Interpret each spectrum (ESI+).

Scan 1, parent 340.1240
1. 171.065 : 1.00 [C8H11O4+]
2. 157.050 : 0.65 [C7H9O4+]
3. 85.028 : 0.63 [C4H5O2+]
4. 71.013 : 0.40 [C3H3O2+]
5. 83.049 : 0.35 [C5H7O+]
6. 175.060 : 0.28 [C7H11O5+]
7. 117.018 : 0.27 [C4H5O4+]
8. 111.044 : 0.23 [C6H7O2+]
9. 189.076 : 0.18 [C8H13O5+]
10. 143.070 : 0.11 [C7H11O3+]
11. 97.065 : 0.10 [C6H9O+]
12. 113.023 : 0.10 [C5H5O3+]
13. 172.068 : 0.10
14. 69.034 : 0.07 [C4H5O+]
15. 113.059 : 0.07 [C6H9O2+]
16. 95.049 : 0.06 [C6H7O+]
17. 127.039 : 0.06 [C6H7O3+]
18. 129.054 : 0.06 [C6H9O3+]
19. 99.044 : 0.06 [C5H7O2+]
20. 57.034 : 0.06 [C3H5O+]
21. 125.060 : 0.06 [C7H9O2+]
22. 97.028 : 0.05 [C5H5O2+]
23. 153.055 : 0.05 [C8H9O3+]
24. 156.042 : 0.05
25. 149.012 : 0.04
26. 287.075 : 0.04
27. 98.975 : 0.04
28. 71.050 : 0.03
Annotation: C12H22NO10+; most likely C12H18O10 as [M+NH4]+. No structure assigned. Estimated probability 0.76. Retention time: 0.3 min.
Structure candidates for C12H18O10 [M+NH4]+, most likely first: Lepidimoic acid, CC1OC(O)C(OC2OC(C(=O)O)=CC(O)C2O)C(O)C1O 17%; CC(O)C(O)C(O)C(C=O)OC1OC(C(=O)O)=CC(O)C1O 3%; other 80%

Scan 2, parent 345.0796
1. 345.079 : 1.00 [C12H18NaO10+ (precursor)]
2. 327.069 : 0.33 [C12H16NaO9+ loss of H2O]
3. 229.068 : 0.24 [C8H14NaO6+]
4. 140.068 : 0.14
5. 139.000 : 0.13 [C4H4NaO4+]
6. 149.045 : 0.12 [C5H9O5+]
7. 103.039 : 0.11 [C4H7O3+]
8. 133.050 : 0.10 [C5H9O4+]
9. 97.028 : 0.06 [C5H5O2+]
10. 85.028 : 0.05 [C4H5O2+]
11. 328.072 : 0.05
12. 73.029 : 0.05 [C3H5O2+]
13. 211.057 : 0.05 [C8H12NaO5+]
14. 179.054 : 0.05
15. 115.039 : 0.04 [C5H7O3+]
16. 69.034 : 0.03 [C4H5O+]
17. 129.054 : 0.03 [C6H9O3+]
18. 181.804 : 0.03
Annotation: Ion formula probably C12H18NaO10+. Estimated probability 0.51. Retention time: 0.3 min.
Structure candidates for C12H18O10 [M+Na]+, most likely first: Lepidimoic acid, CC1OC(O)C(OC2OC(C(=O)O)=CC(O)C2O)C(O)C1O 44%; other 56%

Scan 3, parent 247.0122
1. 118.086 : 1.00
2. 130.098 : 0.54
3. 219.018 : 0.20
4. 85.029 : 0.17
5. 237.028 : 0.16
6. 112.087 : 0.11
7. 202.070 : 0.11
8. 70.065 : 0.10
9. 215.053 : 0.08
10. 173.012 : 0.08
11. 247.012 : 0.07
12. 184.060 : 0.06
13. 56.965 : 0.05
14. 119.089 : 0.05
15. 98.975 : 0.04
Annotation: Probably not a sample metabolite as such: calcium adduct ion, CaC7H11O7+. This scan alone may not settle the call. Estimated probability 0.84. Retention time: 0.3 min.

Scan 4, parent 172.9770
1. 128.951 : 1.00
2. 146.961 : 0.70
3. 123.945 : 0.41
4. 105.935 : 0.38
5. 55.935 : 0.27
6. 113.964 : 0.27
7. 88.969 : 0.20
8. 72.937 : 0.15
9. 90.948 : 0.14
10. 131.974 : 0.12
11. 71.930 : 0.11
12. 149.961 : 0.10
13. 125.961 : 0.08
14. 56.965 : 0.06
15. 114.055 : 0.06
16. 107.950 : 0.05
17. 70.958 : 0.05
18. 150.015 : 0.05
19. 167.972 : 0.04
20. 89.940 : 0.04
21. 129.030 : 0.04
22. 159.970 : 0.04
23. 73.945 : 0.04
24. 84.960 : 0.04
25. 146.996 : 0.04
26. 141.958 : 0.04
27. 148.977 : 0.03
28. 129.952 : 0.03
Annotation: Reads as inorganic or metal-containing ion. Estimated probability 0.80. Retention time: 0.3 min.

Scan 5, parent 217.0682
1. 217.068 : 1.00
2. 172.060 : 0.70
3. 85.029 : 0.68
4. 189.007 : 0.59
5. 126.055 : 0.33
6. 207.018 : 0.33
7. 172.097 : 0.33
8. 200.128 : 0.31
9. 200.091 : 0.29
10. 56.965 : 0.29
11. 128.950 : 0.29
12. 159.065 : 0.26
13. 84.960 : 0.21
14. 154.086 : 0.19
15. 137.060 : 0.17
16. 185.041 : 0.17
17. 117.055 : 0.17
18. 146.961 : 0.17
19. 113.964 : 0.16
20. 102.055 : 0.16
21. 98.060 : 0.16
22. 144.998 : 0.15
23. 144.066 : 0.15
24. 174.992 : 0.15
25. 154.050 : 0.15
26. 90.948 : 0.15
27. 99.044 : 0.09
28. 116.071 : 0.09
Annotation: Ion formula probably C7H14NaO6+. Another ion of the same compound would help confirm this. Much of the strong signal is not assigned to this ion. Retention time: 0.3 min.

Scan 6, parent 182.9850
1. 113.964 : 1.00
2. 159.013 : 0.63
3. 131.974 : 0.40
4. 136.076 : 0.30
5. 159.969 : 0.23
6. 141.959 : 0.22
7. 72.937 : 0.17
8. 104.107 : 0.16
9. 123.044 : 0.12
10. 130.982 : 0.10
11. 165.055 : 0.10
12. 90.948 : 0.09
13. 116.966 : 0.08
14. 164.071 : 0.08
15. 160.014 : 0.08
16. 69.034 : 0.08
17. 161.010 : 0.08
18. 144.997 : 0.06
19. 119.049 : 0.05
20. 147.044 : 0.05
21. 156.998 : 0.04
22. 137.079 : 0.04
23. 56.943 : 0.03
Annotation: Probably not a sample metabolite as such: iron adduct ion, FeC5H7N2O2+. Estimated probability 0.93. Retention time: 0.4 min.

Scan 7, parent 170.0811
1. 152.071 : 1.00 [C8H10NO2+ loss of H2O]
2. 170.081 : 0.31 [C8H12NO3+ (precursor)]
3. 89.071 : 0.21
4. 134.060 : 0.18 [C8H8NO+ loss of 2 H2O]
5. 146.994 : 0.13
6. 72.045 : 0.13 [C3H6NO+ loss of C5H6O2]
7. 153.074 : 0.11
8. 126.956 : 0.08
9. 56.965 : 0.05
10. 138.055 : 0.05 [C7H8NO2+ loss of CH4O]
11. 144.966 : 0.05
12. 125.024 : 0.04 [C6H5O3+ loss of C2H7N]
13. 88.953 : 0.04
14. 83.086 : 0.04 [C6H11+ loss of C2HNO3]
15. 145.998 : 0.03
16. 103.939 : 0.03
17. 115.039 : 0.03
Annotation: Tentatively pyridoxine, Cc1ncc(CO)c(CO)c1O (C8H11NO3, [M+H]+). Estimated probability 0.66. Retention time: 0.4 min.
Structure candidates for C8H11NO3 [M+H]+, most likely first: pyridoxine, Cc1ncc(CO)c(CO)c1O 66%; other 34%

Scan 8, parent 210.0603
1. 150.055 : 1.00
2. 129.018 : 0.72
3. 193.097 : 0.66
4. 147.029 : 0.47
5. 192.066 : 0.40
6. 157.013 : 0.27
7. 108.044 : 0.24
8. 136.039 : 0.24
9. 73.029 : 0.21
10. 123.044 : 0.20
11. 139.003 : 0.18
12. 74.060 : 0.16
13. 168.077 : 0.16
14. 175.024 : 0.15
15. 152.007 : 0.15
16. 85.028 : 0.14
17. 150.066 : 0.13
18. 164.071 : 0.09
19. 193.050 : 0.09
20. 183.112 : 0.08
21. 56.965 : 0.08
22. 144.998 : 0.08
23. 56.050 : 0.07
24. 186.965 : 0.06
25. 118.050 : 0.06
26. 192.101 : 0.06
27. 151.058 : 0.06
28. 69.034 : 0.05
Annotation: Ion formula probably C6H12NO7+. Retention time: 0.4 min.

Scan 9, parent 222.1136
1. 222.113 : 1.00 [C12H16NO3+ (precursor)]
2. 119.049 : 0.49 [C8H7O+]
3. 58.066 : 0.49 [C3H8N+]
4. 178.123 : 0.44 [C11H16NO+ loss of CO2]
5. 143.034 : 0.42
6. 73.029 : 0.15 [C3H5O2+]
7. 91.054 : 0.15 [C7H7+]
8. 163.039 : 0.15 [C9H7O3+ loss of C3H9N]
9. 205.070 : 0.14
10. 115.039 : 0.13 [C5H7O3+]
11. 135.044 : 0.11 [C8H7O2+ loss of C4H9NO]
12. 97.029 : 0.08 [C5H5O2+]
13. 159.066 : 0.08
14. 90.977 : 0.07
15. 179.126 : 0.07
16. 187.060 : 0.06
17. 192.964 : 0.06
18. 69.034 : 0.05 [C4H5O+]
19. 59.073 : 0.04
20. 144.037 : 0.04
21. 177.006 : 0.04
22. 217.002 : 0.03
23. 120.053 : 0.03
24. 158.997 : 0.02
25. 198.991 : 0.02
26. 56.965 : 0.02
27. 85.028 : 0.02 [C4H5O2+]
28. 174.991 : 0.02
Annotation: Ion formula probably C12H16NO3+. This scan alone may not settle the call. Estimated probability 0.74. Retention time: 0.4 min.
Structure candidates for C12H16NO3 [M]+, most likely first: C[N+](C)(C)CC(=O)c1ccc(C(=O)O)cc1 (in silico) 6%; C[N+](C)(C)C(C(=O)O)C(=O)c1ccccc1 (in silico) 4%; other 90%

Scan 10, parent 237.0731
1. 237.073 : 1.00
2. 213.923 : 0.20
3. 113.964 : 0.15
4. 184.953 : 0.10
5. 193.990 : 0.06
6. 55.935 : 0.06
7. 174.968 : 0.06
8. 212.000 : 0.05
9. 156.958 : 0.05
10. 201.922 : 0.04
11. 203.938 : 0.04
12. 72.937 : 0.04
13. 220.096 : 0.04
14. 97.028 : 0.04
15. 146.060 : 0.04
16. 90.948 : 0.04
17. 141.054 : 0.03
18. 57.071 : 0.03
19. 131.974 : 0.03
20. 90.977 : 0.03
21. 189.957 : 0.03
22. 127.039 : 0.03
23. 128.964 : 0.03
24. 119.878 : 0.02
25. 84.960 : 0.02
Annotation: Ion formula probably C10H14NaO5+. Another ion of the same compound would help confirm this. Retention time: 0.4 min.

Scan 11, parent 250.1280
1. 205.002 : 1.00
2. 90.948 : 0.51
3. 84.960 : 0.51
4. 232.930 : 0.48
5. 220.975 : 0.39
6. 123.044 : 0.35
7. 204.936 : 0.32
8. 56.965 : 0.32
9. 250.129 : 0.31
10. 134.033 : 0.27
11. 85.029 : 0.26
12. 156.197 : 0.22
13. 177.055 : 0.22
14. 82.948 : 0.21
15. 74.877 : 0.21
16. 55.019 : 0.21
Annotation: The ion is C10H20NO6+. This scan alone may not settle the call. Much of the strong signal is not assigned to this ion. Retention time: 0.4 min.

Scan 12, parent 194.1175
1. 194.118 : 1.00 [C11H16NO2+ (precursor)]
2. 135.044 : 0.53 [C8H7O2+ loss of C3H9N]
3. 58.066 : 0.15 [C3H8N+]
4. 170.973 : 0.08
5. 141.970 : 0.06
6. 177.054 : 0.06
7. 138.066 : 0.05
8. 170.997 : 0.05
9. 136.047 : 0.04
10. 176.035 : 0.04
11. 171.997 : 0.04
12. 174.991 : 0.03
13. 150.055 : 0.03 [C8H8NO2+ loss of C3H8]
14. 89.060 : 0.02
15. 145.028 : 0.02
16. 144.002 : 0.02
17. 142.978 : 0.02
18. 82.933 : 0.02
19. 107.049 : 0.02
20. 85.029 : 0.02
Annotation: C11H16NO2+; most likely C11H15NO2 as [M+H]+. No structure assigned. Estimated probability 0.84. Retention time: 0.4 min.

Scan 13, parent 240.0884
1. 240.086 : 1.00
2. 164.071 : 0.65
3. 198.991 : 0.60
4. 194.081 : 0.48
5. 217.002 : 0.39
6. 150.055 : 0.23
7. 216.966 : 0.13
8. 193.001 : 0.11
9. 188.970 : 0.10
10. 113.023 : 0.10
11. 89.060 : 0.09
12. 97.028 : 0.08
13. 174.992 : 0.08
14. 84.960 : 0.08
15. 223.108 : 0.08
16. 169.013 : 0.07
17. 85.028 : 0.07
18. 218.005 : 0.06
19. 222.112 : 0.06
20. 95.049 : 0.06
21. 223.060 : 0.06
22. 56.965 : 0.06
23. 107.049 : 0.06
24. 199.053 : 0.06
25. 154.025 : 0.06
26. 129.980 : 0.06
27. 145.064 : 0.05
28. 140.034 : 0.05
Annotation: By mass alone: 140.034 C6H6NO3+, 113.023 C5H5O3+, 89.060 C4H9O2+, 85.028 C4H5O2+. Retention time: 0.4 min.

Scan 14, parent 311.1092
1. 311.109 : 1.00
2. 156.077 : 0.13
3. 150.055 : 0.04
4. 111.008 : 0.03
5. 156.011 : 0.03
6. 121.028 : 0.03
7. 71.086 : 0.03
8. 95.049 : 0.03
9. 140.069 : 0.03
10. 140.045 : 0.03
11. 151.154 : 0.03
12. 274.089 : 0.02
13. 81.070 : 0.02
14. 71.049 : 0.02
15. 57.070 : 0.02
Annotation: Formula candidates: C11H15N6O5+, score 0.38. By mass alone: 140.045 C5H6N3O2+, 111.008 C5H3O3+, 81.070 C6H9+, 71.086 C5H11+, 71.049 C4H7O+, 57.070 C4H9+. Retention time: 0.4 min.

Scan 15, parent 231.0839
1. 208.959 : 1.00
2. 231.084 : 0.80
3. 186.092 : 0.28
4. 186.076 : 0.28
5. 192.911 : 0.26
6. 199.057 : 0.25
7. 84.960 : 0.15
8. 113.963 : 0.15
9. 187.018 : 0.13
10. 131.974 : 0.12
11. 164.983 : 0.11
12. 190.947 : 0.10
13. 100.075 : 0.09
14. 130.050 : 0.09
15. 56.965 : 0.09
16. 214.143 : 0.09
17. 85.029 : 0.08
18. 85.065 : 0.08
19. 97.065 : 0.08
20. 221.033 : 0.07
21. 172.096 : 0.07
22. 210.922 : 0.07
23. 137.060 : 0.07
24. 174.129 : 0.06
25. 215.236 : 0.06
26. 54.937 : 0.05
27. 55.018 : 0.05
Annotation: Losses from the precursor: CH4O to 199.057. By mass alone: 55.018 C3H3O+. Retention time: 0.4 min.

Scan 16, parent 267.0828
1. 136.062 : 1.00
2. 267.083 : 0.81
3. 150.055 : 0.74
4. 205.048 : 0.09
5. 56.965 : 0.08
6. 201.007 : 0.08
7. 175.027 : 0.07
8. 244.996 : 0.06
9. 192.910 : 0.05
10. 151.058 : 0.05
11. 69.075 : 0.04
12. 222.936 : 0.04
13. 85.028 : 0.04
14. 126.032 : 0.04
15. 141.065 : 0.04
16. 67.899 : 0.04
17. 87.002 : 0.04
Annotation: Ion formula probably C11H16NaO6+. Another ion of the same compound would help confirm this. Much of the strong signal is not assigned to this ion. Retention time: 0.4 min.

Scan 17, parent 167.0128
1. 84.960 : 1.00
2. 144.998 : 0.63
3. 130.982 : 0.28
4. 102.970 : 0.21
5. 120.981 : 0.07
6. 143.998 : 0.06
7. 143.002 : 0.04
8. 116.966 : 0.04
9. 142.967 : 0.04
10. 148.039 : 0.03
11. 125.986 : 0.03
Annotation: Reads as inorganic or metal-containing ion. Estimated probability 0.80. Retention time: 0.4 min.

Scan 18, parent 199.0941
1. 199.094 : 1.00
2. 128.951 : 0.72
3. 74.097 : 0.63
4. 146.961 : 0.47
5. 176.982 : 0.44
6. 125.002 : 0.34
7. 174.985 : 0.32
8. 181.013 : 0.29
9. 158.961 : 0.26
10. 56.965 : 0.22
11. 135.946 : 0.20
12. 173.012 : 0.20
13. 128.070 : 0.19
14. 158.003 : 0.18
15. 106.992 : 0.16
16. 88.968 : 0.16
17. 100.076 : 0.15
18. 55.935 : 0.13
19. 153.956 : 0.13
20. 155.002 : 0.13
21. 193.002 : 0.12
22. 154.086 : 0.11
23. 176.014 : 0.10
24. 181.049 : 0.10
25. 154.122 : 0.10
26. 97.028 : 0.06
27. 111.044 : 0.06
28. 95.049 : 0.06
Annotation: Unassigned. Retention time: 0.4 min.

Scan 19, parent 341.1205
1. 341.121 : 1.00 [C14H22NaO8+ (precursor)]
2. 140.068 : 0.23
3. 309.094 : 0.16 [C13H18NaO7+ loss of CH4O]
4. 123.044 : 0.14 [C7H7O2+]
5. 205.047 : 0.08 [C9H10NaO4+]
6. 278.059 : 0.05
7. 121.929 : 0.03
8. 70.932 : 0.03
Annotation: C14H22NaO8+; most likely C14H22O8 as [M+Na]+. No structure assigned. This scan alone may not settle the call. Estimated probability 0.87. Retention time: 0.5 min.

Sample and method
Organism: Mus musculus
MS platform: Q Exactive
Preparation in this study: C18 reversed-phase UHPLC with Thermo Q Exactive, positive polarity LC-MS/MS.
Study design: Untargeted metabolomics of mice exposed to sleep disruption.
Strain: C57BL/6N
Method: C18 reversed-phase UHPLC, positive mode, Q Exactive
Treatment: sleep disruption (group not specified)
Data set: ONR MouseStudy
MassIVE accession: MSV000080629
